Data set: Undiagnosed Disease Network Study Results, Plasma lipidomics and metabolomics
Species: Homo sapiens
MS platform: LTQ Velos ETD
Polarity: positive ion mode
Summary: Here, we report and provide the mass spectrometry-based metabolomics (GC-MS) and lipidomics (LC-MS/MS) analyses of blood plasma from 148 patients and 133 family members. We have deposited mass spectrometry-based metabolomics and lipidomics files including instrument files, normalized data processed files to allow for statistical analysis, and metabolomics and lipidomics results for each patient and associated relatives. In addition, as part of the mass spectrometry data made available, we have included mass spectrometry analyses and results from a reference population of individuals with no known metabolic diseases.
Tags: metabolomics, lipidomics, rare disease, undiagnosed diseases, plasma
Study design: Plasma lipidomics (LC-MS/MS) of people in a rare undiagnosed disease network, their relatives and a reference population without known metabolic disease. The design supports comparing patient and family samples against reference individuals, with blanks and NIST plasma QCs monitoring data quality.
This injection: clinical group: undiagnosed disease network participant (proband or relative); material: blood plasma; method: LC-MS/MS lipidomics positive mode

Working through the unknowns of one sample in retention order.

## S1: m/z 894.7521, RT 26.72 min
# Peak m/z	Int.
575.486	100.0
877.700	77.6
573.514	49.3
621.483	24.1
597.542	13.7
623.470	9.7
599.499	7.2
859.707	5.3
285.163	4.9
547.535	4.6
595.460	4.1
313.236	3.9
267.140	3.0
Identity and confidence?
Composition C57H100NO6+; not identified further.

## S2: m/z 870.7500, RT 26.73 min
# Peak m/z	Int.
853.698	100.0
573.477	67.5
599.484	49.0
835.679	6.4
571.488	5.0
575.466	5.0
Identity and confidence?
Tentative composition C55H100NO6+. Some main peaks are unassigned, so the spectrum may be mixed.

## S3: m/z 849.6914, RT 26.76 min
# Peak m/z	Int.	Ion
569.455	100.0
621.509	67.9	C38H69O6+
595.459	23.4
547.482	9.1	C37H64NaO+
571.453	9.0
567.463	8.8	C34H63O6+
593.473	8.0	C34H66NaO6+
570.462	7.3
622.479	6.4
599.512	5.8
623.497	3.1
Which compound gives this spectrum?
Tentative composition C53H94NaO6+.

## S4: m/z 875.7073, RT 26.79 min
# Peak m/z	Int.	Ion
875.709	100.0	C55H96NaO6+ precursor
595.470	16.4
573.487	13.0	C37H65O4+
621.485	12.0
599.504	8.7	C39H67O4+
593.455	2.6
575.503	2.1	C37H67O4+
597.485	2.0
571.471	2.0
263.237	1.4	C18H31O+
95.085	1.2	C7H11+
109.101	0.8	C8H13+
121.101	0.8	C9H13+
237.221	0.8	C16H29O+
Annotation?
Tentative composition C55H96NaO6+.

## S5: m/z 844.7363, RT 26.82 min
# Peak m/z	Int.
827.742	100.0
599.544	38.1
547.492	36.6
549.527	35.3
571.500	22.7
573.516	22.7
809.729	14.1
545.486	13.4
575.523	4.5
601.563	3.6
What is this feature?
Composition C53H98NO6+; not identified further. A better scan would help confirm this.

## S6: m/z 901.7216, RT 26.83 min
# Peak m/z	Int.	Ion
901.725	100.0	C57H98NaO6+ precursor
621.485	31.7
599.504	22.5	C39H67O4+
622.489	9.1
600.507	5.9
623.501	2.4
263.237	2.3	C18H31O+
619.471	2.2
95.085	2.1	C7H11+
303.230	1.9	C18H32NaO2+
597.487	1.8
644.474	1.7
601.518	1.6
109.101	1.4	C8H13+
Identity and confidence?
Tentative composition C57H98NaO6+.

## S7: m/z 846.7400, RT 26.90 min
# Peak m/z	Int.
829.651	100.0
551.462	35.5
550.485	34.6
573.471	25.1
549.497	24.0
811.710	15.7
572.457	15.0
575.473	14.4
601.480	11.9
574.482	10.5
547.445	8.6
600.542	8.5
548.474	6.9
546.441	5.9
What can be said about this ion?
Tentative composition C53H98NO6+. The selected precursor is its M+2 isotope peak.

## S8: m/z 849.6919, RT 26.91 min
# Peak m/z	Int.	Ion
571.476	100.0
593.474	95.9	C34H66NaO6+
621.505	45.3	C36H70NaO6+
595.475	42.2
569.455	27.0
567.445	24.8
597.526	11.6	C40H69O3+
549.455	10.4
572.448	6.1
599.593	5.0
594.488	5.0
545.531	3.9
573.428	3.6
649.561	3.5
What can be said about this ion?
Composition C53H94NaO6+; not identified further. Class: Glycerolipids. Another ion of the same compound would help confirm this. (p = 0.92)

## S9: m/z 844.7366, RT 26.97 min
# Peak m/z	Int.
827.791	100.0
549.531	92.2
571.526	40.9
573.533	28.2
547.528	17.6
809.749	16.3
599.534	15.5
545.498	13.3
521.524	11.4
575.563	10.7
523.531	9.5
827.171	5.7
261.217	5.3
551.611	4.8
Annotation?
Tentative composition C53H98NO6+.

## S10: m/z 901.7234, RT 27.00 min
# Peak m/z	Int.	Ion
621.499	100.0
623.521	91.1	C36H72NaO6+
619.490	79.0
645.504	35.4	C38H70NaO6+
597.505	30.0	C34H70NaO6+
622.520	15.6
624.539	13.3
647.551	11.7
620.504	10.2
595.486	8.4	C41H64NaO+
673.613	7.2	C44H81O4+
601.562	7.1
599.582	6.6
646.520	6.0
Annotation?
Tentative composition C57H98NaO6+. A better scan would help confirm this. (p = 0.72)

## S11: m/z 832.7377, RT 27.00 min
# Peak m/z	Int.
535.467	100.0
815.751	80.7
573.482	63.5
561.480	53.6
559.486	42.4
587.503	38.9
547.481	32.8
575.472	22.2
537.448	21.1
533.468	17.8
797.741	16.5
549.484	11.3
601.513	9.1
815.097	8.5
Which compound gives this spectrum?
Composition C52H98NO6+; not identified further.

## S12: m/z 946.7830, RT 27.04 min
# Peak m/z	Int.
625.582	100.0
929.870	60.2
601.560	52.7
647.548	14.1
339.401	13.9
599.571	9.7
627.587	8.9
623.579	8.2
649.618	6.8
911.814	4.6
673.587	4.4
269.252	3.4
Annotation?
Tentative composition C61H104NO6+.

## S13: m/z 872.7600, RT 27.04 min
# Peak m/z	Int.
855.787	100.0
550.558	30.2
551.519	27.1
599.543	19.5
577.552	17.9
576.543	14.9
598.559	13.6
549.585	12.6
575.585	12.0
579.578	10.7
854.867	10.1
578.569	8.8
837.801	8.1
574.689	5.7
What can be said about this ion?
Composition C55H100NO6+; not identified further. The selected precursor is its M+2 isotope peak.

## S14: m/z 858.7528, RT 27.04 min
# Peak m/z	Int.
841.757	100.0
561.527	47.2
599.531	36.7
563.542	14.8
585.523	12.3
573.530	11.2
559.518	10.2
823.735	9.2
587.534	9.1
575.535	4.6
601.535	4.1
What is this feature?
Tentative composition C54H100NO6+.

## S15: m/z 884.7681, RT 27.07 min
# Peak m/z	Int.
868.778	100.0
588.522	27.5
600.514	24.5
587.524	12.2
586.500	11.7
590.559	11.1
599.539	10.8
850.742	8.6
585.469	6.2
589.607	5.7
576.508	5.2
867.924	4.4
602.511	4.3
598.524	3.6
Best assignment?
Composition C56H102NO6+; not identified further.

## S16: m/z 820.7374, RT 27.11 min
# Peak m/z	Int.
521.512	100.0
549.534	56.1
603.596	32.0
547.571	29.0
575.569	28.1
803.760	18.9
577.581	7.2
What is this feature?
Tentative composition C51H98NO6+.

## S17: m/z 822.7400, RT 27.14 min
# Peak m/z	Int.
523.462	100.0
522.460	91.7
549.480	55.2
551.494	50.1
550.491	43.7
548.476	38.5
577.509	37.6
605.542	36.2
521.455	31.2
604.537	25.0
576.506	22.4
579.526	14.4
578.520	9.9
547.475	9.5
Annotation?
Formula: undetermined. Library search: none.

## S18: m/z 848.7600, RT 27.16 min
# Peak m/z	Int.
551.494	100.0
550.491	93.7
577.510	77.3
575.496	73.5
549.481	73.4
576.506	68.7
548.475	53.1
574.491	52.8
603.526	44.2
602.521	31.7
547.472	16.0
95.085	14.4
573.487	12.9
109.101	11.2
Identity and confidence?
Composition C53H100NO6+; not identified further. The selected precursor is its M+2 isotope peak.

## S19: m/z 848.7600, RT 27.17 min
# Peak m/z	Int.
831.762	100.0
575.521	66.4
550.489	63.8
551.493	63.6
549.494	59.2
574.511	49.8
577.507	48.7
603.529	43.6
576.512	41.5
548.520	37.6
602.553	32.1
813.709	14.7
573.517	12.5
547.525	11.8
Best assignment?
Composition C53H100NO6+; not identified further. The selected precursor is its M+2 isotope peak.

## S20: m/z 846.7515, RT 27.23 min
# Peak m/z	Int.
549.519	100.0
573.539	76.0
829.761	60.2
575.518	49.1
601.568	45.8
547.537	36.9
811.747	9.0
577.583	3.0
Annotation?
Tentative composition C53H100NO6+. A better scan would help confirm this. Some main peaks are unassigned, so the spectrum may be mixed.

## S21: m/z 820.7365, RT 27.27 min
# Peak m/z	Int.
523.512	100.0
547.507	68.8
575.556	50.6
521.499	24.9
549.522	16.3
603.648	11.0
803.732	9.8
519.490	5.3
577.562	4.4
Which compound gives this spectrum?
Tentative composition C51H98NO6+. A better scan would help confirm this.

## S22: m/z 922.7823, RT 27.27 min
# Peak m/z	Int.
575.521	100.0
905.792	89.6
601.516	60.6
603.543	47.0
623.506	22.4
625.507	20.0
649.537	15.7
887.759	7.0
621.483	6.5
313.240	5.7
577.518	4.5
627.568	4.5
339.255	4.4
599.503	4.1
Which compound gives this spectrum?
Composition C59H104NO6+; not identified further.

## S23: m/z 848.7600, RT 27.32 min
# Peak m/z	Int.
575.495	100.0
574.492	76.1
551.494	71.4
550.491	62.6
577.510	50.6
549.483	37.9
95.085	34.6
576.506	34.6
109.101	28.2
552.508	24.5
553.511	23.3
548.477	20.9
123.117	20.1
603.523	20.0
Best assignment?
Composition C53H100NO6+; not identified further. The selected precursor is its M+2 isotope peak.

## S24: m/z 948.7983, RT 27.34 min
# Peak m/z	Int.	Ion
603.572	100.0	C40H75O3+
601.576	72.9	C37H77O5+
931.859	71.0
649.576	32.2	C41H77O5+
627.603	19.7
651.591	8.8	C41H79O5+
575.553	7.9	C42H71+
675.628	7.2	C44H83O4+
625.607	6.4
339.400	6.0
913.901	5.1
629.579	4.6
311.275	4.3
313.272	3.8
Which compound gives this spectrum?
Likely formula C61H102O6 ([M+NH4]+, ion C61H106NO6+). (p = 0.80)

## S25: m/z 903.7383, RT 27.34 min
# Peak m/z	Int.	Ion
623.519	100.0	C36H72NaO6+
621.515	81.1
625.533	17.0	C43H70NaO+
647.548	10.7
597.499	10.0	C41H66NaO+
601.555	9.1	C40H73O3+
624.511	6.8
885.842	6.7
599.534	6.6
622.535	6.2
646.557	3.6
603.590	3.5
What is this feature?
Likely formula C57H100O6 ([M+Na]+, ion C57H100NaO6+). Class: Glycerolipids. A better scan would help confirm this. (p = 0.89)

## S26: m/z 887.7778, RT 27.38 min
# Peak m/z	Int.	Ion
590.522	100.0
589.518	49.9	C38H69O4+
600.509	40.9
95.085	26.8	C7H11+
109.101	24.2	C8H13+
599.509	20.0
263.237	15.2	C18H31O+
588.505	14.6
602.524	10.4
121.102	9.7	C9H13+
135.116	8.6	C10H15+
123.117	8.5	C9H15+
264.240	7.0
137.131	6.9	C10H17+
Annotation?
Tentative composition C55H103N2O6+. Another ion of the same compound would help confirm this. (p = 0.80)

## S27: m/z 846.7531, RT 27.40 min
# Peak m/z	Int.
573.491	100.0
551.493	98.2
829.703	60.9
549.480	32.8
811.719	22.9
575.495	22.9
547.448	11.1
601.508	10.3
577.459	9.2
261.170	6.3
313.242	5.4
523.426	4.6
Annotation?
Composition C53H100NO6+; not identified further.

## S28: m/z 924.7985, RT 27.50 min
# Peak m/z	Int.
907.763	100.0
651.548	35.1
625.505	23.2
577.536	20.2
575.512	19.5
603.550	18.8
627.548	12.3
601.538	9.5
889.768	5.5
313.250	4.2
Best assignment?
Composition C59H106NO6+; not identified further.

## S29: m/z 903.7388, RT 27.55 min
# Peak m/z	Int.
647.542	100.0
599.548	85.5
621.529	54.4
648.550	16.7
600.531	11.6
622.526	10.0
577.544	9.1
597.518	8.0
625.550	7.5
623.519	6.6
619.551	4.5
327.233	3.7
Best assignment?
Composition C57H100NaO6+; not identified further. A better scan would help confirm this.
